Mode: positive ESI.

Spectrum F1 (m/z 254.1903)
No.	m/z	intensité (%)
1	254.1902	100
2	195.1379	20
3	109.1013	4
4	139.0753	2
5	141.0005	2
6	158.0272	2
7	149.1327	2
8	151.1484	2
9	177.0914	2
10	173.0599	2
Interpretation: Low-mass fragments fit 149.1327 C11H17+, 109.1013 C8H13+. Observed at 8.4 min.

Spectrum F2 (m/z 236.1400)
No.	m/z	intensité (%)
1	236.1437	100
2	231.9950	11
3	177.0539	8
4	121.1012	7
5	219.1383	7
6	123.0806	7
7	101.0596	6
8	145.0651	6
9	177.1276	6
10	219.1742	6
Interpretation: Low-mass fragments fit 121.1012 C9H13+. Observed at 8.5 min.

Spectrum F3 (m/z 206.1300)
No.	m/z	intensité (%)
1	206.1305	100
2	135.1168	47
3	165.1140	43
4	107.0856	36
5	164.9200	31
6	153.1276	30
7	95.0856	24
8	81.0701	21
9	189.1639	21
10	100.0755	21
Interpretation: Low-mass fragments fit 135.1168 C10H15+, 107.0856 C8H11+, 95.0856 C7H11+, 81.0701 C6H9+. Observed at 8.6 min.

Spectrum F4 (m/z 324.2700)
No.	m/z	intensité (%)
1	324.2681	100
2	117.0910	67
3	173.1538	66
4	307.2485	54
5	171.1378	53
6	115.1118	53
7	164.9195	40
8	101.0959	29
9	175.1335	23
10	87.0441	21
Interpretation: Low-mass fragments fit 87.0441 C4H7O2+. Observed at 8.8 min.

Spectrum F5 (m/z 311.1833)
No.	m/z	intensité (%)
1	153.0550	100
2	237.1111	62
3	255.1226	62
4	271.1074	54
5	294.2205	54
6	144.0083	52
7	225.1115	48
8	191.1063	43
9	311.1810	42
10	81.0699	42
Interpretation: Likely formula C17H26O5 ([M+H]+, ion C17H27O5+). Observed at 8.7 min.
Peaks:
255.1226: C13H19O5+ (C4H8 lost)
237.1111: C13H17O4+ (C4H10O lost)
225.1115: C12H17O4+ (C5H10O lost)
191.1063: C12H15O2+
153.0550: C8H9O3+
81.0699: C6H9+

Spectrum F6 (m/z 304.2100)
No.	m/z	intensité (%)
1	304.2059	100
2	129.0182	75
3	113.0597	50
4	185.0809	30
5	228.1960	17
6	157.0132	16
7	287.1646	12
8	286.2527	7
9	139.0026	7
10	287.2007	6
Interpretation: No annotation. Observed at 8.5 min.

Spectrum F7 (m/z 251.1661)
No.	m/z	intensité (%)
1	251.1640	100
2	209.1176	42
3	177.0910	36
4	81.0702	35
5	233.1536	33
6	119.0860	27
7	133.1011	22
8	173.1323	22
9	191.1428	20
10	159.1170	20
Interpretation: Low-mass fragments fit 173.1323 C13H17+, 159.1170 C12H15+, 133.1011 C10H13+, 119.0860 C9H11+, 81.0702 C6H9+. Observed at 8.6 min.

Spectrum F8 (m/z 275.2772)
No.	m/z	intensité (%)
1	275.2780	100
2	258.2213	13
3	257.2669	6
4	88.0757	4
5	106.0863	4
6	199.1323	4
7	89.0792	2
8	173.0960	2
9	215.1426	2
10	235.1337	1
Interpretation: Neutral losses: H2O to 257.2669. Observed at 8.5 min.

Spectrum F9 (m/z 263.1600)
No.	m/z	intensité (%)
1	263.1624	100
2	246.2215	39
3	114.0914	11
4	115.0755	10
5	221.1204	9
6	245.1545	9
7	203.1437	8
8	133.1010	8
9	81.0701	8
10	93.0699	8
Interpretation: Low-mass fragments fit 93.0699 C7H9+, 81.0701 C6H9+. Observed at 8.4 min.

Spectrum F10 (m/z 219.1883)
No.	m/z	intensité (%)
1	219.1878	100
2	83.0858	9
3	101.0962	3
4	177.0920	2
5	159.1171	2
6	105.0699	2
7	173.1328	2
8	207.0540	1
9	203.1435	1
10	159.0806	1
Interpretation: Not annotated. Observed at 8.6 min.

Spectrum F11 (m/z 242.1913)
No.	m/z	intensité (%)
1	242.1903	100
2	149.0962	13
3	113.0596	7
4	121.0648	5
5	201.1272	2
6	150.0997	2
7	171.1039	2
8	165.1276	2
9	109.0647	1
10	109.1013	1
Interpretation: Low-mass fragments fit 109.1013 C8H13+. Observed at 8.4 min.

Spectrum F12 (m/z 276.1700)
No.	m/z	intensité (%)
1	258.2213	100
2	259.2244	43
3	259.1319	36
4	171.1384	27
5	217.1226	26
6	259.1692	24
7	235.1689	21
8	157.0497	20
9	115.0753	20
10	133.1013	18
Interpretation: Low-mass fragments fit 133.1013 C10H13+. Observed at 8.4 min.

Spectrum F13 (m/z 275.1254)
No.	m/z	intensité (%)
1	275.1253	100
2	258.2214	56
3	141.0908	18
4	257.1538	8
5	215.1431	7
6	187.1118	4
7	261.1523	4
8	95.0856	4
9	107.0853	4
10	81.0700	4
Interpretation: Low-mass fragments fit 107.0853 C8H11+, 95.0856 C7H11+, 81.0700 C6H9+. Observed at 8.3 min.

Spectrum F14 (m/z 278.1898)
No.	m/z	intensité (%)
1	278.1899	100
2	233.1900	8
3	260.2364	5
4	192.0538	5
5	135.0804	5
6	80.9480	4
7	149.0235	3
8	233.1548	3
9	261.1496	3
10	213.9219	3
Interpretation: No confident match or formula. Observed at 8.7 min.

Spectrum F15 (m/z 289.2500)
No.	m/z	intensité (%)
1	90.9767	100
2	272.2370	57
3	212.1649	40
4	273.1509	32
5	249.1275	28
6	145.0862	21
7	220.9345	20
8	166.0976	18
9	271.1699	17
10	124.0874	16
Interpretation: Tentative composition C15H33N2O3+. The call may need more than this one scan. Observed at 8.4 min.

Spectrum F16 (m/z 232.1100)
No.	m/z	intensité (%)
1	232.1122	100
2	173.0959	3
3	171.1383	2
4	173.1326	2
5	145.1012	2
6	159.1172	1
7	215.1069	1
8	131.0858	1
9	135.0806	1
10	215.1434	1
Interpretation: Low-mass fragments fit 159.1172 C12H15+, 131.0858 C10H11+. Observed at 8.4 min.

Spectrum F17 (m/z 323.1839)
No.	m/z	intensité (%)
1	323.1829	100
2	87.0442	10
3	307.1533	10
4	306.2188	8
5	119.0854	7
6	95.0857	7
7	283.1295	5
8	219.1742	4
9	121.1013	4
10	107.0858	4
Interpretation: Tentative composition C18H27O5+. This ion alone may not settle the call. Observed at 8.4 min.
Peaks:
323.1829: C18H27O5+ (precursor)
307.1533: C17H23O5+ (CH4 lost)
219.1742: C15H23O+
121.1013: C9H13+
119.0854: C9H11+
107.0858: C8H11+
95.0857: C7H11+
87.0442: C4H7O2+

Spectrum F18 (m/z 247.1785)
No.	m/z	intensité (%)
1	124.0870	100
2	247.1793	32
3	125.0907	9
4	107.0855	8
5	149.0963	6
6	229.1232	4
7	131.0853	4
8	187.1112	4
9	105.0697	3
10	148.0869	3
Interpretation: [M+Na]+ of C13H24N2O; best candidate, uncertain: Dicyclohexylurea, O=C(NC1CCCCC1)NC1CCCCC1. This ion alone may not settle the call. Observed at 8.5 min.
Peaks:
247.1793: C13H24N2NaO+ (precursor)
149.0963: C10H13O+ (C3H11N2Na lost)
131.0853: C10H11+
107.0855: C8H11+

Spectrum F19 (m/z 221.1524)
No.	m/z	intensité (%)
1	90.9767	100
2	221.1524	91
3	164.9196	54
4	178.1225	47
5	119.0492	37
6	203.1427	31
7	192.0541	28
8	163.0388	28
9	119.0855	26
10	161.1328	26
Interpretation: Tentative composition C14H21O2+. Observed at 8.7 min.
Peaks:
221.1524: C14H21O2+ (precursor)
203.1427: C14H19O+ (H2O lost)
161.1328: C12H17+ (C2H4O2 lost)
119.0855: C9H11+
119.0492: C8H7O+

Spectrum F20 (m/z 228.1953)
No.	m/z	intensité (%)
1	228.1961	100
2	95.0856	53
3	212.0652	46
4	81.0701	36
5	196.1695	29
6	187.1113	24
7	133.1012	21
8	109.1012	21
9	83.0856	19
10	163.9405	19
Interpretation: Likely formula C13H25NO2 ([M+H]+, ion C13H26NO2+). Observed at 8.6 min.
Possible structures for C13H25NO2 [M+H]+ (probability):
1-(heptan-2-ylamino)cyclopentane-1-carboxylic acid, CCCCCC(C)NC1(C(=O)O)CCCC1: 13%
other: 87%
Peaks:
228.1961: C13H26NO2+ (precursor)
196.1695: C12H22NO+ (CH4O lost)
133.1012: C10H13+ (C3H13NO2 lost)
109.1012: C8H13+
95.0856: C7H11+
83.0856: C6H11+
81.0701: C6H9+

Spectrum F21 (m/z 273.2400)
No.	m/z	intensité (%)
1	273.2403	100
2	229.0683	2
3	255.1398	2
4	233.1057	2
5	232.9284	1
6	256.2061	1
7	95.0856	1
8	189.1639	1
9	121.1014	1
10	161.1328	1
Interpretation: No confident match or formula. Observed at 8.3 min.

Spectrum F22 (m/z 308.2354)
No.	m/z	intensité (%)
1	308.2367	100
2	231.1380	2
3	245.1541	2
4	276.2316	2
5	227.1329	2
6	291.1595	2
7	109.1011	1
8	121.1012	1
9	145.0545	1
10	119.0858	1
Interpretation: Low-mass fragments fit 121.1012 C9H13+, 119.0858 C9H11+, 109.1011 C8H13+. Observed at 8.5 min.

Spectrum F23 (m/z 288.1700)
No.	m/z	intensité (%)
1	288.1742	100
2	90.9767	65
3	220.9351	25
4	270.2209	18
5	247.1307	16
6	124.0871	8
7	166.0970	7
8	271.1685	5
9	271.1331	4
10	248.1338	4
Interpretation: Low-mass fragments fit 166.0970 C8H12N3O+. Observed at 8.4 min.

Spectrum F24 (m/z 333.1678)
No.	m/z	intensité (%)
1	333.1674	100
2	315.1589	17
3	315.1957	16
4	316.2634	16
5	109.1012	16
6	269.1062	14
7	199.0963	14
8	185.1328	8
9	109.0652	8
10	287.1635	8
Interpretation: Tentative composition C19H25O5+. This scan alone may not settle the call. Observed at 8.4 min.
Peaks:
333.1674: C19H25O5+ (precursor)
315.1589: C19H23O4+ (H2O lost)
287.1635: C18H23O3+ (CH2O2 lost)
199.0963: C10H15O4+
185.1328: C14H17+
109.1012: C8H13+
109.0652: C7H9O+

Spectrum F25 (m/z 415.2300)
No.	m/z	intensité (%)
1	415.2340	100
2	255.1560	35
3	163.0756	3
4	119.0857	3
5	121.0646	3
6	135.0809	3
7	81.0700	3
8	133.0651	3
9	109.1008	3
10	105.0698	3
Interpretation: Low-mass fragments fit 135.0809 C9H11O+, 119.0857 C9H11+, 109.1008 C8H13+, 105.0698 C8H9+, 81.0700 C6H9+. Observed at 8.4 min.

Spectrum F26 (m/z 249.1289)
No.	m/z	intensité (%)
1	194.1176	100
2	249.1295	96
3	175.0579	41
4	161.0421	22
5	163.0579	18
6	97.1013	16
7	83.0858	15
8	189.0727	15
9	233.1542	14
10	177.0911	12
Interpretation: Low-mass fragments fit 97.1013 C7H13+, 83.0858 C6H11+. Observed at 8.8 min.

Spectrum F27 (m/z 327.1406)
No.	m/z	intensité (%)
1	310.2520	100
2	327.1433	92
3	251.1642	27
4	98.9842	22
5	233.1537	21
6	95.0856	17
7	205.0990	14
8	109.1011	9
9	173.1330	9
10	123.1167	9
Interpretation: Tentative composition C14H24NaO7+. This ion alone may not settle the call. Observed at 8.6 min.

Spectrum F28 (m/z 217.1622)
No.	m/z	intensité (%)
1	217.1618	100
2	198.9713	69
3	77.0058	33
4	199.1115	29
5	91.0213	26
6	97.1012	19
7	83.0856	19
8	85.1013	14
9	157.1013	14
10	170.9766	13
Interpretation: Tentative composition C12H25OS+. The call may need more than this one scan. Observed at 8.8 min.

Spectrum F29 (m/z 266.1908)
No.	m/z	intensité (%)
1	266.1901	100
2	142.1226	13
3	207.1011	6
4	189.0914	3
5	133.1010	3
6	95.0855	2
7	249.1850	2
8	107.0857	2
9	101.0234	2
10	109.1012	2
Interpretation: Low-mass fragments fit 133.1010 C10H13+, 109.1012 C8H13+, 107.0857 C8H11+, 95.0855 C7H11+. Observed at 8.8 min.

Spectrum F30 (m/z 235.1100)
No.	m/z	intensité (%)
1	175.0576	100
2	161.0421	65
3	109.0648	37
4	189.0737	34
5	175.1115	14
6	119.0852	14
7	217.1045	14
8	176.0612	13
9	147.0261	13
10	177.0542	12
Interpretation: Low-mass fragments fit 119.0852 C9H11+. Observed at 8.3 min.

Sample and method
Source given for the study: environmental samples
MS platform: Q Exactive
Preparation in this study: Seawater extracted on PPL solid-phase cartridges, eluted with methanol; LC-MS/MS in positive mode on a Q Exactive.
Sample metadata: method: positive mode; material: seawater dissolved organic matter; extract: PPL solid-phase extraction
Study: Marine DOM Hawaii K-Bay Survey
MassIVE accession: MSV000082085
